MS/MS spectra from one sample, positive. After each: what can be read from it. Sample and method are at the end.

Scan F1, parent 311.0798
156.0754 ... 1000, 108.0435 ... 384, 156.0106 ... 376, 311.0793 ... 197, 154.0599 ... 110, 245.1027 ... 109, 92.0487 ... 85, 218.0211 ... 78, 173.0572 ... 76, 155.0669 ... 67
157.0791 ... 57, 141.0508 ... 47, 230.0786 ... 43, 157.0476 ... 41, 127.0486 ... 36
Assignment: Likely Sulfadimethoxine, COc1cc(NS(=O)(=O)c2ccc(N)cc2)nc(OC)n1 (C12H14N4O4S, [M+H]+). Likely class: Benzene and substituted derivatives. Confidence 0.79. It comes off at 3.8 min.
Fragment ions: 92.0487 = C6H6N+ | 108.0435 = C6H6NO+ | 154.0599 = C6H8N3O2+ | 156.0106 = C6H6NO2S+ | 156.0754 = C6H10N3O2+ | 157.0476 = C7H9O4+ | 218.0211 = C6H8N3O4S+ loss of C6H7N | 245.1027 = C12H13N4O2+ loss of H2O2S | 311.0793 = C12H15N4O4S+ precursor
Structure candidates for C12H14N4O4S [M+H]+, most likely first: Sulfadimethoxine, COc1cc(NS(=O)(=O)c2ccc(N)cc2)nc(OC)n1, p=79% | sulphamoprine, COc1cc(OC)nc(NS(=O)(=O)c2ccc(N)cc2)n1, p=9% | Sulfadoxine, COc1ncnc(NS(=O)(=O)c2ccc(N)cc2)c1OC, p=5% | none of these, p=7%

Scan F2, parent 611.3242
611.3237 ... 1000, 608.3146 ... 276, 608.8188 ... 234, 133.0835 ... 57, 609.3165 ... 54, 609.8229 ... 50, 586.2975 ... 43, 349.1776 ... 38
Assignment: Ion formula probably C33H45N4O7+. What was isolated is the M+2 isotope of that ion. It comes off at 3.8 min.

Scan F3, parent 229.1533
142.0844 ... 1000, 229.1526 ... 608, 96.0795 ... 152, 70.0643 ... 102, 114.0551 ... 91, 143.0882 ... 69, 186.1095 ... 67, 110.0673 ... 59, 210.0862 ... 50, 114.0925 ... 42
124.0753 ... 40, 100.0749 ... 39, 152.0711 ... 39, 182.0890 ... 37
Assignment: Tentatively Tmap, CC(C(=O)N1CCCC1C(=O)[O-])[N+](C)(C)C (C11H21N2O3, [M]+). Confidence 0.67. It comes off at 0.3 min.
Fragment ions: 70.0643 = C4H8N+ | 96.0795 = C6H10N+ | 114.0551 = C5H8NO2+ | 142.0844 = C7H12NO2+ loss of C4H9NO | 186.1095 = C9H16NO3+ loss of C2H5N | 229.1526 = C11H21N2O3+ precursor
Structure candidates, most likely first: Tmap, CC(C(=O)N1CCCC1C(=O)[O-])[N+](C)(C)C as [M]+, p=67% | C[N+](C)(C)CCC(=O)N1CCCC1C(=O)O as [M]+ (in silico), p=3% | none of these, p=30%

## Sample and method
Organism: Homo sapiens
MS platform: impact
Run details: treatment: surgery (ileocolonic resection or colectomy); material: feces; clinical group: Crohn's disease
Title: SEED Grants - IBD Fecal
Repository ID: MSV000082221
